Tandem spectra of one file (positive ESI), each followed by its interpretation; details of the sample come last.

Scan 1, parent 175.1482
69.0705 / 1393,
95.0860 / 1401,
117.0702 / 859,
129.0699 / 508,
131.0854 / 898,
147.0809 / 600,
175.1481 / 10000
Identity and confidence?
Tentative composition C13H19+.
Annotated peaks: 175.1481 precursor | 131.0854 C10H11+ | 117.0702 C9H9+ | 95.0860 C7H11+ | 69.0705 C5H9+
Possible structures (probability): 3-propan-2-yl-1,1a,3,4,5,6a-hexahydrocyclopropa[f]indene, CC(C)C1CCC2=CC3CC3C=C21 as [M+H]+: 13% | beta-ionone, CC(=O)C=CC1=C(C)CCCC1(C)C as [M+H-H2O]+: 4% | none of these: 83%

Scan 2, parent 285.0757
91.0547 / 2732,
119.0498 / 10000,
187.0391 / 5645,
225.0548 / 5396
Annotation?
Tentative composition C16H13O5+.
Annotated peaks: 225.0548 C14H9O3+ | 187.0391 C11H7O3+ | 119.0498 C8H7O+ | 91.0547 C7H7+

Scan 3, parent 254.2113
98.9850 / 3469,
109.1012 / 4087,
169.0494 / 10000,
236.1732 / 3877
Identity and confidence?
Tentative composition C15H28NO2+. This ion alone may not settle the call. Some main peaks are unassigned, so the spectrum may be mixed.
